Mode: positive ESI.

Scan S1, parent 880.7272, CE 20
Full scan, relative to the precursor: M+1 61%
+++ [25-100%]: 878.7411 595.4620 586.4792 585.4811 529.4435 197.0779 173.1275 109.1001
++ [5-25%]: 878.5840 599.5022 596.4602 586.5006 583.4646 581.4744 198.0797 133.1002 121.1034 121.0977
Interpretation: Tentative composition C56H98NO6+. A better scan would help confirm this. Retention time: 7.6 min.

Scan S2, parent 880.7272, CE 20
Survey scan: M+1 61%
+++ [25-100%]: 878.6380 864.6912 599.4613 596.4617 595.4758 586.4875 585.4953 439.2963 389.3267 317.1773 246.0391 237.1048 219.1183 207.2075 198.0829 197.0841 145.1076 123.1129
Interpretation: Tentative composition C56H98NO6+. A better scan would help confirm this. Retention time: 7.6 min.

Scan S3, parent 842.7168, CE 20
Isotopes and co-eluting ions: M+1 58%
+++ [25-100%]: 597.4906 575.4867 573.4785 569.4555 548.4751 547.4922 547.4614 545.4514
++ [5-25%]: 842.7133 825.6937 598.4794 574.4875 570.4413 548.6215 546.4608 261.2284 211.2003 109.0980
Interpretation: Ion formula C53H96NO6+; adduct and structure open. Retention time: 7.6 min.
Peaks:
546.4608 C35H62O4+•
547.4614 C34H61NO4+•
547.4922 C32H67O6+
569.4555 C37H61O4+
573.4785 C36H63NO4+•
575.4867 C36H65NO4+•
597.4906 C39H65O4+
598.4794 C38H64NO4+
825.6937 C53H93O6+ (loss of NH3)
842.7133 C53H96NO6+ (precursor)

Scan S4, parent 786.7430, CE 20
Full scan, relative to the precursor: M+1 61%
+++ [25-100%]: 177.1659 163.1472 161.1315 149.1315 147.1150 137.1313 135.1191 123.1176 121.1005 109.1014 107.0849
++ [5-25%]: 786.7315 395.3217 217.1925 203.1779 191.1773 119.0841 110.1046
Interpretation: Low-mass fragments fit 109.1014 C8H13+. Retention time: 7.6 min.

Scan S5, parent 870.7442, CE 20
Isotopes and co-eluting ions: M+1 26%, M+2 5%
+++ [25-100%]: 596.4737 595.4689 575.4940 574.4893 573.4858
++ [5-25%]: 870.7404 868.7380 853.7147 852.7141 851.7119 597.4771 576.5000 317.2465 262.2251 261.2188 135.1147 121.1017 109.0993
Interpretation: Ion formula C55H98NO6+; adduct and structure open. The selected precursor is its M+2 isotope peak. Retention time: 7.7 min.

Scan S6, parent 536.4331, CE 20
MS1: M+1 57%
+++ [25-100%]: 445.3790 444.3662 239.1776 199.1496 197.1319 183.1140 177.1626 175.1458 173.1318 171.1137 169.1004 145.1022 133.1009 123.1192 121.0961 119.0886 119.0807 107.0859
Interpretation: Low-mass fragments fit 145.1022 C11H13+, 119.0807 C4H11N2O2+, 107.0859 C8H11+. Retention time: 7.6 min.

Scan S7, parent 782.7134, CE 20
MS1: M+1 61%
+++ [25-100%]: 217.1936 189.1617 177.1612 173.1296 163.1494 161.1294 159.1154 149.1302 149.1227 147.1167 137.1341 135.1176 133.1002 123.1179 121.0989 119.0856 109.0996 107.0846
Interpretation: Low-mass fragments fit 147.1167 C11H15+, 119.0856 C9H11+. Retention time: 7.6 min.

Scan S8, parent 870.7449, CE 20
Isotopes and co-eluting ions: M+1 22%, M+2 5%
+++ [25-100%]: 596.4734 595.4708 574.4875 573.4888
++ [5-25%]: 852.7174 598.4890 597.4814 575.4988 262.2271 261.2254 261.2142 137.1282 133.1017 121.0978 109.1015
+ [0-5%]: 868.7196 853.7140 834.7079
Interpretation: Ion formula C55H98NO6+; adduct and structure open. The selected precursor is its M+2 isotope peak. Retention time: 7.7 min.

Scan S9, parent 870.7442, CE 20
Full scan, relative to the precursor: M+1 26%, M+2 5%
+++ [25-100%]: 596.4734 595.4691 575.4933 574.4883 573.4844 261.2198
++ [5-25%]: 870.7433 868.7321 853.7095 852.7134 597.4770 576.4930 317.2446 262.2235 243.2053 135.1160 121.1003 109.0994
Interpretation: Ion formula C55H98NO6+; adduct and structure open. The selected precursor is its M+2 isotope peak. Retention time: 7.7 min.

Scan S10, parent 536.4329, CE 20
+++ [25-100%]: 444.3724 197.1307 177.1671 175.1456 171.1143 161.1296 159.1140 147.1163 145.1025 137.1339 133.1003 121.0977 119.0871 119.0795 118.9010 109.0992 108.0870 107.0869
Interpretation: Low-mass fragments fit 147.1163 C11H15+. Retention time: 7.7 min.

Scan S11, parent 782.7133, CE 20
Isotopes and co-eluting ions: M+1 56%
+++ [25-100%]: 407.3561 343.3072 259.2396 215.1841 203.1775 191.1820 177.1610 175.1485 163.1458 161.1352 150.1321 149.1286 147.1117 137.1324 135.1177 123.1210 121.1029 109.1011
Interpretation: Low-mass fragments fit 147.1117 C6H15N2O2+, 137.1324 C10H17+, 109.1011 C8H13+. Retention time: 7.7 min.

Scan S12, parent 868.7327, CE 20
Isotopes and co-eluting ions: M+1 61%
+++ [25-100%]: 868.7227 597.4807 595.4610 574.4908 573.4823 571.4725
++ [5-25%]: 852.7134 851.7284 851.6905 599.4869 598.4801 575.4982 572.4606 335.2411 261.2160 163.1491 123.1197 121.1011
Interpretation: Ion formula C55H98NO6+; adduct and structure open. A better scan would help confirm this. Retention time: 7.6 min.

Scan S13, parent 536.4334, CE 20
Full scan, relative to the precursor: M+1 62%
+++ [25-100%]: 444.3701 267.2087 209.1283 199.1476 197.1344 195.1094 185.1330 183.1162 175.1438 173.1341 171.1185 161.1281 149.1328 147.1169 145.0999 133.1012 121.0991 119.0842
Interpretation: Low-mass fragments fit 147.1169 C11H15+. Retention time: 7.7 min.

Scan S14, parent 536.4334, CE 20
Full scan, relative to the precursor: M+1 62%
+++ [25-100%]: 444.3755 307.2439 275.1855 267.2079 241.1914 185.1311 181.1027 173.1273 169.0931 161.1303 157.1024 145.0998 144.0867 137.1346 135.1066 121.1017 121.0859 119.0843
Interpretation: No confident match or formula. Retention time: 7.7 min.

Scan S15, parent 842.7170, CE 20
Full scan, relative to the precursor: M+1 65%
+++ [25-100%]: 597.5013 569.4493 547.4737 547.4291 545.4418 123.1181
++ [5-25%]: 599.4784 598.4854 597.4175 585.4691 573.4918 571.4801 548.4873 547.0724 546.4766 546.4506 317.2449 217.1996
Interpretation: Ion formula C53H96NO6+; adduct and structure open. A better scan would help confirm this. Retention time: 7.6 min.

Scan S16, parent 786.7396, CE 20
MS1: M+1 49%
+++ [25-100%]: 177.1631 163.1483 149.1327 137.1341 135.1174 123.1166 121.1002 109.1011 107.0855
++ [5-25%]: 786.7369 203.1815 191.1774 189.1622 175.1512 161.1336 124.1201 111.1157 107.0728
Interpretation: Low-mass fragments fit 163.1483 C12H19+, 161.1336 C12H17+, 111.1157 C8H15+, 109.1011 C8H13+, 107.0855 C8H11+. Retention time: 7.6 min.

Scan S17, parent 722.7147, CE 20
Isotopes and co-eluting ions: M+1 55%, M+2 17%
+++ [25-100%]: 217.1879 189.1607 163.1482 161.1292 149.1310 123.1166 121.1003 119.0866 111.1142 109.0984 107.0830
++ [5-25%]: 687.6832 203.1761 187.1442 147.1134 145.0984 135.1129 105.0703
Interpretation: Mass differences fit H2O + NH3 to 687.6832. Low-mass fragments fit 163.1482 C12H19+, 119.0866 C9H11+, 105.0703 C8H9+. Retention time: 7.6 min.

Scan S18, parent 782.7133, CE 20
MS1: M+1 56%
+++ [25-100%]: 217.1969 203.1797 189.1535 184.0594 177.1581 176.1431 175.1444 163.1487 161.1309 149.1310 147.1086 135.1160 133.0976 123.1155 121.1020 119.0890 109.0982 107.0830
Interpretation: Low-mass fragments fit 163.1487 C12H19+. Retention time: 7.7 min.

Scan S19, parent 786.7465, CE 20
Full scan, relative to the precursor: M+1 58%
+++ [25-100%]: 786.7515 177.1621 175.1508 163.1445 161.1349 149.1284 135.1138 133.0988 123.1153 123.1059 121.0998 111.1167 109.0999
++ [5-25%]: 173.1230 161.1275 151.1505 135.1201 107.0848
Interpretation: Low-mass fragments fit 111.1167 C8H15+. Retention time: 7.6 min.

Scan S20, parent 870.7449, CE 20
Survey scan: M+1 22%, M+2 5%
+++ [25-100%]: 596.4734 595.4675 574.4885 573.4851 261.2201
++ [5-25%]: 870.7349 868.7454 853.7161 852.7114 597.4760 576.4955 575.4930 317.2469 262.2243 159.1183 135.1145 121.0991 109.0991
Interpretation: Ion formula C55H98NO6+; adduct and structure open. The selected precursor is its M+2 isotope peak. Retention time: 7.7 min.

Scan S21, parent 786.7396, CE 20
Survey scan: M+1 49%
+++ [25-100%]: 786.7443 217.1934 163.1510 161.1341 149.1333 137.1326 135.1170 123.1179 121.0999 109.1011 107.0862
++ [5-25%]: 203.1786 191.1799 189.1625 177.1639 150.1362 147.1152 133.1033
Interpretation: Low-mass fragments fit 137.1326 C10H17+, 109.1011 C8H13+, 107.0862 C8H11+. Retention time: 7.6 min.

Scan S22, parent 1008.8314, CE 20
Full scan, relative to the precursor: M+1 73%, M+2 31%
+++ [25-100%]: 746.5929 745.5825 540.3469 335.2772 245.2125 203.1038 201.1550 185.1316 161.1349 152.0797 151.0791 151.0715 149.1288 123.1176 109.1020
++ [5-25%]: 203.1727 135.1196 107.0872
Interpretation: Low-mass fragments fit 109.1020 C8H13+. Retention time: 7.6 min.

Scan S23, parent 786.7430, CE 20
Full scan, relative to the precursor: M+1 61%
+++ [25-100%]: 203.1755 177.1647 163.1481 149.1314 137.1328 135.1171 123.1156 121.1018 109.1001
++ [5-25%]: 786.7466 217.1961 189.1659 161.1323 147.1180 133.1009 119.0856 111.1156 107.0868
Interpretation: Low-mass fragments fit 163.1481 C12H19+, 161.1323 C12H17+, 147.1180 C11H15+, 137.1328 C10H17+, 119.0856 C9H11+, 111.1156 C8H15+. Retention time: 7.6 min.

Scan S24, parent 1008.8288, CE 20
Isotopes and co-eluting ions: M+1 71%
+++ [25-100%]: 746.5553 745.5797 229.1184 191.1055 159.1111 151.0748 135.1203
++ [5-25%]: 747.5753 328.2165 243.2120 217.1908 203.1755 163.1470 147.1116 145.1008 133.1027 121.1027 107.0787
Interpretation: Low-mass fragments fit 147.1116 C6H15N2O2+, 145.1008 C11H13+. Retention time: 7.6 min.

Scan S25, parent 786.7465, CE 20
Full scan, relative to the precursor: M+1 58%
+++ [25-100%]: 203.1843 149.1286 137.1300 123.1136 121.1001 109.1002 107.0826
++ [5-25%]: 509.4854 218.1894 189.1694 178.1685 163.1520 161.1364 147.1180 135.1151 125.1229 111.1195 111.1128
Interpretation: Low-mass fragments fit 147.1180 C11H15+. Retention time: 7.7 min.

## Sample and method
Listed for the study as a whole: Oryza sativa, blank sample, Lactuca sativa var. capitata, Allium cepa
Acquired on: Waters Xevo G2 Q-Tof
Sample: organism: Laurus nobilis; tissue: leaf
Project: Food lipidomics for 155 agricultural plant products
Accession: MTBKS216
